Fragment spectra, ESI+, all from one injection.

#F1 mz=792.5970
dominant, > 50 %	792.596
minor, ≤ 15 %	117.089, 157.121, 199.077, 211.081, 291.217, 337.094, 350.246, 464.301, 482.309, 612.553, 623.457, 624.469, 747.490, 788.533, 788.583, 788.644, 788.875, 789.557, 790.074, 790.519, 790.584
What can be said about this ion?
Best ion formula, uncertain: C44H83NNaO9+. This ion alone may not settle the call. Elutes at 579 s.

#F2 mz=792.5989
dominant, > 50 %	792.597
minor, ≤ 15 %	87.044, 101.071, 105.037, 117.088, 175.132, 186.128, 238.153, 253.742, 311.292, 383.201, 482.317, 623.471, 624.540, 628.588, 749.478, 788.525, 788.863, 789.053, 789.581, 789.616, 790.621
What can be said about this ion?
Best ion formula, uncertain: C44H83NNaO9+. This ion alone may not settle the call. Elutes at 580 s.

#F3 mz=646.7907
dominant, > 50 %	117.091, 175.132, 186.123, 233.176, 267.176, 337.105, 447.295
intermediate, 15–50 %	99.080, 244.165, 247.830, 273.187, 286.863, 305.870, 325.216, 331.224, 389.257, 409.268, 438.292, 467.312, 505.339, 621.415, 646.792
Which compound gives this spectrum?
By mass alone: 117.091 C6H13O2+. No formula scored well. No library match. Elutes at 585 s.

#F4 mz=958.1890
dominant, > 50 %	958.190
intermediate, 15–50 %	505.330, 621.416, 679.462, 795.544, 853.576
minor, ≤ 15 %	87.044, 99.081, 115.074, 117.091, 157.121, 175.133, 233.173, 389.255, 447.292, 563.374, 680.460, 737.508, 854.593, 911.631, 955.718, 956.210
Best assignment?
By mass alone: 117.091 C6H13O2+, 99.081 C6H11O+, 87.044 C4H7O2+. No formula scored well. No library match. Elutes at 585 s.

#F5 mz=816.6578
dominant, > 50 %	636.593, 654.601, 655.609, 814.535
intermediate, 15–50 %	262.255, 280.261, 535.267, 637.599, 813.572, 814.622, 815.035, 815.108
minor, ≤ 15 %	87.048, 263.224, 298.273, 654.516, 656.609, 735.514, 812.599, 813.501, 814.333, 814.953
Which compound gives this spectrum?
Precursor loses C6H10O5 to 654.601, C6H12O6 to 636.593. Likely formula C46H89NO10 ([M+H]+, ion C46H90NO10+). Class: Sphingolipids. This scan alone may not settle the call. Confidence 0.90. Elutes at 592 s.

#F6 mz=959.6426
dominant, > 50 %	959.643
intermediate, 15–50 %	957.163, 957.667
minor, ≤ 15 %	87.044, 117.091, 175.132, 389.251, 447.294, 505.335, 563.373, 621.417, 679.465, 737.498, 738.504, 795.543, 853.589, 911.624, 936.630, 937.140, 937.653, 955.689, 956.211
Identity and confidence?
By mass alone: 117.091 C6H13O2+, 87.044 C4H7O2+. No formula scored well. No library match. Elutes at 592 s.

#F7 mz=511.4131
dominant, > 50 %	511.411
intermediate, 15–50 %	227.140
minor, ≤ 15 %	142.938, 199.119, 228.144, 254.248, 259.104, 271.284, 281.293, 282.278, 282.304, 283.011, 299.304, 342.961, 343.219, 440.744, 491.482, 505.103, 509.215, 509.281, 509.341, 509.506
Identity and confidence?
No formula scored well. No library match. Elutes at 585 s.

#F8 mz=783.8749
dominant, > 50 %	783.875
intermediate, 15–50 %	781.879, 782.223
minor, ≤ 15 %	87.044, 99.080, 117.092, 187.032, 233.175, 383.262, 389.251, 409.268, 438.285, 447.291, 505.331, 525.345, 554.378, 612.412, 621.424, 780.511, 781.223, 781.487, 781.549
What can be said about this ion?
By mass alone: 99.080 C6H11O+, 87.044 C4H7O2+. No formula scored well. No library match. Elutes at 588 s.

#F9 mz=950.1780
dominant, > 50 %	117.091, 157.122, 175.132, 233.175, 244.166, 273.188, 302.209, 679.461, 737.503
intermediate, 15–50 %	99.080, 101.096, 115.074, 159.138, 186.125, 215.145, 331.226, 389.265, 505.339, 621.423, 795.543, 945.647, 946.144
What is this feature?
By mass alone: 159.138 C9H19O2+, 117.091 C6H13O2+, 101.096 C6H13O+, 99.080 C6H11O+. No formula scored well. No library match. Elutes at 588 s.

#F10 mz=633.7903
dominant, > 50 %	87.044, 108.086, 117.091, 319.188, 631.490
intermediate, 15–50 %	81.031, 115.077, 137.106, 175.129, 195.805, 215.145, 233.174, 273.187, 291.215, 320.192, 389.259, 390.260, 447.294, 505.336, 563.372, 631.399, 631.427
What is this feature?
By mass alone: 87.044 C4H7O2+. No formula scored well. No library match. Elutes at 588 s.

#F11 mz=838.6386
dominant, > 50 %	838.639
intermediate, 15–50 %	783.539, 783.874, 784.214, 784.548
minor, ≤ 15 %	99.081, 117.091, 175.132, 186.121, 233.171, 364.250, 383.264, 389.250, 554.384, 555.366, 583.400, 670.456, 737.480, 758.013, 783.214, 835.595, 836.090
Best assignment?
Best ion formula, uncertain: C46H89NNaO10+. This ion alone may not settle the call. Some main peaks are unassigned, so the spectrum may be mixed. Elutes at 594 s.

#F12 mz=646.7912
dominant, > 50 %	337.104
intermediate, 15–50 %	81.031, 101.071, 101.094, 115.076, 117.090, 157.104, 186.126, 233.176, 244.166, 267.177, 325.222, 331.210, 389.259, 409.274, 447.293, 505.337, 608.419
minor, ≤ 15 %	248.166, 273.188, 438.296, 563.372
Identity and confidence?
By mass alone: 115.076 C6H11O2+, 101.071 C4H9N2O+. No formula scored well. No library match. Elutes at 583 s.

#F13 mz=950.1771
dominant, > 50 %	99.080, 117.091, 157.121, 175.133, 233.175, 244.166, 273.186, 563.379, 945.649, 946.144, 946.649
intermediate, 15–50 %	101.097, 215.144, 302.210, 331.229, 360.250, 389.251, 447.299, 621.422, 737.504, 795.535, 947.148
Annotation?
By mass alone: 117.091 C6H13O2+, 99.080 C6H11O+. No formula scored well. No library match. Elutes at 586 s.

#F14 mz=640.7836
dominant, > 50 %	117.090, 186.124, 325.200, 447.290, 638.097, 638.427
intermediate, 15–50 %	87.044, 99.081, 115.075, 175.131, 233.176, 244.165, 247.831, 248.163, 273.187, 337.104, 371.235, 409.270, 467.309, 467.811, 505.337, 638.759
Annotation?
By mass alone: 115.075 C6H11O2+, 99.081 C6H11O+, 87.044 C4H7O2+. No formula scored well. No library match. Elutes at 584 s.

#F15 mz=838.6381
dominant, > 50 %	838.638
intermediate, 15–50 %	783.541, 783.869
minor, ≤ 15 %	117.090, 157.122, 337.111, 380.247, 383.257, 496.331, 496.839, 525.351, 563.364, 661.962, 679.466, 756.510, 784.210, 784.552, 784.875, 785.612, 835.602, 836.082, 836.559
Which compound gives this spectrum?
Ion formula C46H89NNaO10+; adduct and structure open. This ion alone may not settle the call. Elutes at 592 s.

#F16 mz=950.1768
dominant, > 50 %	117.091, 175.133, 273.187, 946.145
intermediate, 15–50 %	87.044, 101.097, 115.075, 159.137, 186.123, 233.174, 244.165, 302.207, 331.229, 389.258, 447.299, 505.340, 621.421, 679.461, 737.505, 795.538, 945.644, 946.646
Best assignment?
By mass alone: 117.091 C6H13O2+, 115.075 C6H11O2+, 87.044 C4H7O2+. No formula scored well. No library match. Elutes at 587 s.

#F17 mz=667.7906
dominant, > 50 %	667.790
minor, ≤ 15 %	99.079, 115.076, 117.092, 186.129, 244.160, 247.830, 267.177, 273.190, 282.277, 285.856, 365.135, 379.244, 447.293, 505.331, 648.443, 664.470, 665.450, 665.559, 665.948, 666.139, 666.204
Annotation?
Likely inorganic or metal-containing ion. This scan alone may not settle the call. Confidence 0.76. Elutes at 594 s.

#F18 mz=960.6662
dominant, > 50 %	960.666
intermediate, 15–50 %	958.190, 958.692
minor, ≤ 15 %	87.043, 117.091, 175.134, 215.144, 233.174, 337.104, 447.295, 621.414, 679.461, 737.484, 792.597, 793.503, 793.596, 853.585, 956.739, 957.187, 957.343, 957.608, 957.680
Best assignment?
By mass alone: 117.091 C6H13O2+, 87.043 C4H7O2+. No formula scored well. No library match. Elutes at 582 s.

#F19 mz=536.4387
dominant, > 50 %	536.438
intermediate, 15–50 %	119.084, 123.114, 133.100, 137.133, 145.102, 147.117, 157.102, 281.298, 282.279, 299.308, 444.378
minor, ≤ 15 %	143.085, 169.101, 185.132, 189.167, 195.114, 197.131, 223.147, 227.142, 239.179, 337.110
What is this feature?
By mass alone: 169.101 C13H13+, 147.117 C11H15+, 145.102 C11H13+, 143.085 C11H11+, 137.133 C10H17+, 133.100 C10H13+. No formula scored well. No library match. Elutes at 587 s.

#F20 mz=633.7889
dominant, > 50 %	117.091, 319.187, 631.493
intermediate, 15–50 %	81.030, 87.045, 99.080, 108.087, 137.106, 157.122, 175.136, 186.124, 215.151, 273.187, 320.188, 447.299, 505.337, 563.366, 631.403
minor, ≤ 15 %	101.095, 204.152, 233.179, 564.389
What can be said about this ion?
By mass alone: 117.091 C6H13O2+, 99.080 C6H11O+, 87.045 C4H7O2+. No formula scored well. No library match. Elutes at 589 s.

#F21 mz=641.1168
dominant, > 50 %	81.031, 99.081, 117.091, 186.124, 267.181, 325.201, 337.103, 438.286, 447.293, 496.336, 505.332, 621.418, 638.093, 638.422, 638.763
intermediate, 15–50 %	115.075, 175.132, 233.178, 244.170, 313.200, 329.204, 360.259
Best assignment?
Best ion formula, uncertain: C30H25O16+. This scan alone may not settle the call. Some main peaks are unassigned, so the spectrum may be mixed. Elutes at 583 s.

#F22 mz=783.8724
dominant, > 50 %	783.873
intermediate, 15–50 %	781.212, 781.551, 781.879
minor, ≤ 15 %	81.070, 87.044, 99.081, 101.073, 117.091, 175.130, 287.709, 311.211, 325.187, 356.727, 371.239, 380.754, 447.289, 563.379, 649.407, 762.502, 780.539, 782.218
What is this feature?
By mass alone: 117.091 C6H13O2+, 99.081 C6H11O+, 87.044 C4H7O2+, 81.070 C6H9+. No formula scored well. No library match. Elutes at 578 s.

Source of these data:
Organism: Homo sapiens
Instrument: maXis
Material: feces
Project: Danone fermentation study
